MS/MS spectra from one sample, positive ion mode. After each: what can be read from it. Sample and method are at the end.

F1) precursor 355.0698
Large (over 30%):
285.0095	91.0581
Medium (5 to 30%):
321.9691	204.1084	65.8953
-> Reads as siloxane background ion. This scan alone may not settle the call. Retention 231 s.

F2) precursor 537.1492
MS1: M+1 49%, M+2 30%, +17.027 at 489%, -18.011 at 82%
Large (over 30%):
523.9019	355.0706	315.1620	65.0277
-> Reads as siloxane background ion. This scan alone may not settle the call. Retention 226 s.

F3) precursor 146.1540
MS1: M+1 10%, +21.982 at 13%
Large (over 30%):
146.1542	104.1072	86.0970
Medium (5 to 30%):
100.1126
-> Ion C8H20NO+, likely [M+H]+ of C8H19NO; structure open. Retention 227 s.
Peaks:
86.0970 C5H12N+ (loss of C3H8O)
100.1126 C6H14N+ (loss of C2H6O)
104.1072 C5H14NO+ (loss of C3H6)
146.1542 C8H20NO+ (precursor)
Chance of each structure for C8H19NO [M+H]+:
2-(Diisopropylamino)ethanol, CC(C)N(CCO)C(C)C 0.13
something else 0.87

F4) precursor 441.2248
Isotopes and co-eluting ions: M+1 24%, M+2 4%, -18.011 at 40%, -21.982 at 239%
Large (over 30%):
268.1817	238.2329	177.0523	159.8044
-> Likely CC(C)OCC(O)COc1ccc(C(C)(C)c2ccc(OCC(O)CO)cc2)cc1 (C24H34O6, [M+Na]+). Class: Benzene and substituted derivatives. Another ion of the same compound would help confirm this. Retention 230 s.
Peaks:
177.0523 C8H10NaO3+

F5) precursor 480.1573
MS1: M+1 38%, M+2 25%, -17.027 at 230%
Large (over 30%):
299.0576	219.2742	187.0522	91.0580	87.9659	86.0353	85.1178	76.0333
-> Best ion formula, uncertain: C23H25F3N3O3S+. Another ion of the same compound would help confirm this. Retention 232 s.
Peaks:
91.0580 C4H11S+

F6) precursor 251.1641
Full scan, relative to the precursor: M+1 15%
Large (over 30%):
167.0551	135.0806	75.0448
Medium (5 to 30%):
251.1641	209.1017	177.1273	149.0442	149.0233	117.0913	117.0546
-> Best ion formula, uncertain: C15H23O3+. Retention 226 s.
Peaks:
75.0448 C3H7O2+
117.0546 C5H9O3+
117.0913 C6H13O2+
135.0806 C9H11O+
177.1273 C12H17O+ (loss of C3H6O2)
251.1641 C15H23O3+ (precursor)

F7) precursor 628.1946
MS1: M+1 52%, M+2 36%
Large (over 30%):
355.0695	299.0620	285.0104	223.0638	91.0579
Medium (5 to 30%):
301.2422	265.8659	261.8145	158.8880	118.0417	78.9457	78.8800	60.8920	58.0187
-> Reads as siloxane background ion. This scan alone may not settle the call. Retention 231 s.

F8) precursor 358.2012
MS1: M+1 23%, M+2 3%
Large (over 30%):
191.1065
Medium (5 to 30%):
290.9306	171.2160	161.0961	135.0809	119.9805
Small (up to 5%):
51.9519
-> Likely Bisphenol A diglycidyl ether, CC(C)(c1ccc(OCC2CO2)cc1)c1ccc(OCC2CO2)cc1 (C21H24O4, [M+NH4]+). Class: Benzene and substituted derivatives. Retention 231 s.
Peaks:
135.0809 C9H11O+
161.0961 C11H13O+
191.1065 C12H15O2+
Chance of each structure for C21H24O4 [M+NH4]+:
Bisphenol A diglycidyl ether, CC(C)(c1ccc(OCC2CO2)cc1)c1ccc(OCC2CO2)cc1 0.88
something else 0.12

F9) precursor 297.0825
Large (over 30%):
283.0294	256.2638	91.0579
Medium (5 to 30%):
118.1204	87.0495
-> Reads as metal adduct ion. This scan alone may not settle the call. Retention 230 s.

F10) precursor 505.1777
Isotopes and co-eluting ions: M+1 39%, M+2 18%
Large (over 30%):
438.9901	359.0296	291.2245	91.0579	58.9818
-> Reads as siloxane background ion. This scan alone may not settle the call. Retention 233 s.

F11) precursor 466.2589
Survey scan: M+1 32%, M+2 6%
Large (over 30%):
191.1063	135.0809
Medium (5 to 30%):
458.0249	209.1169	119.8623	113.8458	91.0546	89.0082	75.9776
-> Ion C28H36NO5+, likely [M+NH4]+ of C28H32O5; structure open. Class: Benzene and substituted derivatives. Retention 228 s.
Peaks:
91.0546 C7H7+
135.0809 C9H11O+
191.1063 C12H15O2+
209.1169 C12H17O3+
Chance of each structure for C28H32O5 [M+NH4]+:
CC(C)(c1ccc(OCC(O)COCc2ccccc2)cc1)c1ccc(OCC2CO2)cc1 (in silico) 0.19
something else 0.81

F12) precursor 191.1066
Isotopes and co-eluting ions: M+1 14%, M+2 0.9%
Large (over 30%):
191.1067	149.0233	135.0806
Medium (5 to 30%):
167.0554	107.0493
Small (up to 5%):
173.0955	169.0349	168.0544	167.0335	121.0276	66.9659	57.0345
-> Composition C12H15O2+; not identified further. Another ion of the same compound would help confirm this. Some main peaks are unassigned, so the spectrum may be mixed. Retention 232 s.

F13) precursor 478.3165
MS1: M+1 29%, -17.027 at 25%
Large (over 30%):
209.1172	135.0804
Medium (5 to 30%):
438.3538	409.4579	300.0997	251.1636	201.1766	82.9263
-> Ion C27H44NO6+, likely [M+NH4]+ of C27H40O6; structure open. Class: Benzene and substituted derivatives. This scan alone may not settle the call. Retention 233 s.
Peaks:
135.0804 C9H11O+
209.1172 C12H17O3+
Chance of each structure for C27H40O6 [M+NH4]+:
CC(C)OCC(O)COc1ccc(C(C)(C)c2ccc(OCC(O)COC(C)C)cc2)cc1 0.29
something else 0.71

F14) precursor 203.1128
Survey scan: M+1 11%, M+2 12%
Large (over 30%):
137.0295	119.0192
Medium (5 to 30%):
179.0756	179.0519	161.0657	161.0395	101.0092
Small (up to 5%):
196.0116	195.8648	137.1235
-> Probably not a sample metabolite as such: magnesium adduct ion, MgC8H19O4+. Retention 231 s.

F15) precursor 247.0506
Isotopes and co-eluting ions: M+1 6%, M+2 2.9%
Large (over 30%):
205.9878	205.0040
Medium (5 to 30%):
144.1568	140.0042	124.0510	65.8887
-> Reads as inorganic or metal-containing ion. This scan alone may not settle the call. Retention 227 s.

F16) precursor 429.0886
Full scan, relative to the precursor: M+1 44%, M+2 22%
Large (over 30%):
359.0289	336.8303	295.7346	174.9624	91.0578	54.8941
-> Reads as inorganic or metal-containing ion. Retention 226 s.

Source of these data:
Sample origin: Homo sapiens
Acquired on: Thermo Scientific Q Exactive Orbitrap
Study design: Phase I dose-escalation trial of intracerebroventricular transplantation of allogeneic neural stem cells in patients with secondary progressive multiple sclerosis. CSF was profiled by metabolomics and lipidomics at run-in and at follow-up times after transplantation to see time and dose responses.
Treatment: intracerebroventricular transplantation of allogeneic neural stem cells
Material: cerebrospinal fluid
Clinical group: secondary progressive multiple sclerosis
Method: lipidomics positive mode
Time: 1 month after transplantation
Dataset: Intracerebroventricular Transplantation of Foetal Allogeneic Neural Stem Cells in Patients with Secondary Progressive Multiple Sclerosis (hNSC-SPMS): a phase I dose-escalation clinical trial - Metabolomics Analysis of Human CSF
